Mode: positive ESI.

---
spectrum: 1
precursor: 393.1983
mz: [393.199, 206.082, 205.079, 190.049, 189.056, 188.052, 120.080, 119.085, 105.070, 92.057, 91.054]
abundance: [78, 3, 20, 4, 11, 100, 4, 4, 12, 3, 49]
assignment: ["precursor", null, "C11H13N2S+", null, null, "C11H10NS+", null, null, "C8H9+", null, "C7H7+"]
Annotation: Best ion formula, uncertain: C24H29N2OS+. Eluted at 10.3 min.

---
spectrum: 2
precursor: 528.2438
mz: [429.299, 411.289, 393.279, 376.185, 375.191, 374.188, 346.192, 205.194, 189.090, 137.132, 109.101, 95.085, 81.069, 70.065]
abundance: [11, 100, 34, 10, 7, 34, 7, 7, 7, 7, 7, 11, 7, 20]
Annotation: By mass alone: 109.101 C8H13+, 95.085 C7H11+, 70.065 C4H8N+. Formula: undetermined. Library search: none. Eluted at 11.1 min.

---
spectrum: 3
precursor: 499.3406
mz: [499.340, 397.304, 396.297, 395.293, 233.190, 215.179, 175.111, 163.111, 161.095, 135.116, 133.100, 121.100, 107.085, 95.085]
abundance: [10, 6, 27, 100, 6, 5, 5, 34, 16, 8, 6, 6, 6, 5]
assignment: ["precursor", null, null, "C27H39O2+", "C16H25O+", "C16H23+", "C12H15O+", "C11H15O+", "C11H13O+", null, "C10H13+", null, "C8H11+", "C7H11+"]
Annotation: Ion C31H47O5+, likely [M+H]+ of C31H46O5; structure open. Eluted at 11.2 min.
Ranked candidates for C31H46O5 [M+H]+: CC(O)CC(=O)OC1CC2C3(C)CCCC4(CC4C)C3CCC2(C)C2CCC3=C(C(=O)OC3C)C12C: 0.10; none of these: 0.90

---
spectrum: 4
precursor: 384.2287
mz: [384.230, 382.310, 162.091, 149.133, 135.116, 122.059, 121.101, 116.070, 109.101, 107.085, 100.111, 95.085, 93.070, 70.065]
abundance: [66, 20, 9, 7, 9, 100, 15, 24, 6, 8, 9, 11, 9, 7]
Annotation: By mass alone: 149.133 C11H17+, 116.070 C5H10NO2+, 109.101 C8H13+, 107.085 C8H11+, 100.111 C6H14N+, 95.085 C7H11+, 93.070 C7H9+, 70.065 C4H8N+. Candidate ion formulas, none certain: C22H30N3O3+, score 0.49. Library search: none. Eluted at 11.5 min.

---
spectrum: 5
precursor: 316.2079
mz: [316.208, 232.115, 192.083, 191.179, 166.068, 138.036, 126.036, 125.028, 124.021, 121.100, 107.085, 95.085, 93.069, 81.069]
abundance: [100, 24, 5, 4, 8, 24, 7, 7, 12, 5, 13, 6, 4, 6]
assignment: ["precursor", "C14H18NS+", "C11H14NS+", "C14H23+", "C9H12NS+", "C7H8NS+", "C6H8NS+", null, "C6H6NS+", null, "C8H11+", "C7H11+", "C7H9+", "C6H9+"]
Annotation: Best ion formula, uncertain: C20H30NS+. Eluted at 12.2 min.

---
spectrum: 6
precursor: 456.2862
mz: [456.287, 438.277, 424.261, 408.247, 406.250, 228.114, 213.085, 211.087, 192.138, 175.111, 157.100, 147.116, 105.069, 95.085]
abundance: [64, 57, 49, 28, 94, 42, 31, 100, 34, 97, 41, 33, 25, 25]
assignment: ["precursor", "C25H41ClNO3+", "C24H39ClNO3+", null, "C24H37ClNO2+", "C12H19ClNO+", null, "C12H16ClO+", "C12H18NO+", "C12H15O+", "C12H13+", "C11H15+", "C8H9+", "C7H11+"]
Annotation: Best ion formula, uncertain: C25H43ClNO4+. Eluted at 12.3 min.

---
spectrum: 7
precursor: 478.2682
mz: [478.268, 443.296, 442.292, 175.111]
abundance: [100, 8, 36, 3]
assignment: ["precursor", null, "C25H41NNaO4+", "C12H15O+"]
Annotation: Ion C25H42ClNNaO4+, likely [M+Na]+ of C25H42ClNO4; structure open. This scan alone may not settle the call. Eluted at 12.3 min.

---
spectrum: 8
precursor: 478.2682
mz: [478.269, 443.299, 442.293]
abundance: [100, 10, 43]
assignment: ["precursor", null, "C25H41NNaO4+"]
Annotation: Ion C25H42ClNNaO4+, likely [M+Na]+ of C25H42ClNO4; structure open. This scan alone may not settle the call. Eluted at 12.3 min.

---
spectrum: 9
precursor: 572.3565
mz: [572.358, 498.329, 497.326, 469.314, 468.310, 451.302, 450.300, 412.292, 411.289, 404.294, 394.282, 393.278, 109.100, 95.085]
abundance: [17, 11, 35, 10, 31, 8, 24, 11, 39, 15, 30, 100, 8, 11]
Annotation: Neutral losses: C2H5NO2 to 497.326. By mass alone: 95.085 C7H11+. Candidate ion formulas, none certain: C33H50NO7+, score 0.39; C31H51NNaO7+, score 0.10. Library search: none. Eluted at 12.5 min.

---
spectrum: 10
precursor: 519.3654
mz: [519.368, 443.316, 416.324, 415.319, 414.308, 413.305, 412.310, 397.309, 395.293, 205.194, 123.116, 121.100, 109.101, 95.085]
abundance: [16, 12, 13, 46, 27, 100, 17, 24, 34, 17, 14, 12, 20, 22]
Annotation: By mass alone: 109.101 C8H13+, 95.085 C7H11+. Formula: undetermined. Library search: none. Eluted at 12.7 min.

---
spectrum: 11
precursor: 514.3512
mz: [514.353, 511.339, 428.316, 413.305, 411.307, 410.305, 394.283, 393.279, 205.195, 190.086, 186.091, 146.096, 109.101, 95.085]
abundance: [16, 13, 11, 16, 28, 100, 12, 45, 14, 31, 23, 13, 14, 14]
assignment: ["precursor", null, "C27H42NO3+", "C27H41O3+", null, "C27H40NO2+", null, "C27H37O2+", null, "C11H12NO2+", "C12H12NO+", "C10H12N+", "C8H13+", "C7H11+"]
Annotation: Best ion formula, uncertain: C31H48NO5+. Possibly formed in the source. Eluted at 12.7 min.

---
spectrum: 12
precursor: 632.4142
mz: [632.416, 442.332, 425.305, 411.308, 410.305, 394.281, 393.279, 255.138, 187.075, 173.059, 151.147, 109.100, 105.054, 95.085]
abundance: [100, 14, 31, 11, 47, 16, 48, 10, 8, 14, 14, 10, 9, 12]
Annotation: By mass alone: 105.054 C4H9O3+, 95.085 C7H11+. Candidate ion formulas, none certain: C36H58NO8+, score 0.33. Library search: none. Eluted at 12.7 min.

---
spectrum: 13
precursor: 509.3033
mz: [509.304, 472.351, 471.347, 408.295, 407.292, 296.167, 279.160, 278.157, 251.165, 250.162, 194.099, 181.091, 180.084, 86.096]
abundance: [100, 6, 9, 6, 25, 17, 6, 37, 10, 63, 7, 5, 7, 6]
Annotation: Composition C30H46KO4+; not identified further. Another ion of the same compound would help confirm this. Eluted at 13.3 min.

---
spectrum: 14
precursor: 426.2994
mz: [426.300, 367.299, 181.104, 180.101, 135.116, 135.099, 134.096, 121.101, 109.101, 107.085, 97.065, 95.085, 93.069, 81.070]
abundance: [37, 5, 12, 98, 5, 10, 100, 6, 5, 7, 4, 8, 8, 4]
assignment: ["precursor", "C26H39O+", null, "C10H14NO2+", null, null, "C9H12N+", null, "C8H13+", "C8H11+", "C6H9O+", "C7H11+", "C7H9+", "C6H9+"]
Annotation: Ion C27H40NO3+, likely [M+H]+ of C27H39NO3; structure open. Eluted at 13.9 min.
Ranked candidates for C27H39NO3 [M+H]+: Spongidepsin, C#CCCCC1CC(C)CCC(C)CC(C)C(=O)N(C)C(Cc2ccccc2)C(=O)O1: 0.44; none of these: 0.56

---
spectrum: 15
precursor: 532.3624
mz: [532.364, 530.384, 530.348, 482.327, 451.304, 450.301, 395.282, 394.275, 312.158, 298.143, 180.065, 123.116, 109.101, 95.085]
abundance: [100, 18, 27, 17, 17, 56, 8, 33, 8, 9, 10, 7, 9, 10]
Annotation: By mass alone: 109.101 C8H13+, 95.085 C7H11+. Formula: undetermined. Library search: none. Eluted at 14.0 min.

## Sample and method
Species: Mycale (sponge)
This injection: material: frozen sponge tissue; method: C18 reversed phase, positive ESI, Bruker ImpactII Qq-TOF; setting: Solomon Islands; extract: dichloromethane-methanol (1:1)
Dataset: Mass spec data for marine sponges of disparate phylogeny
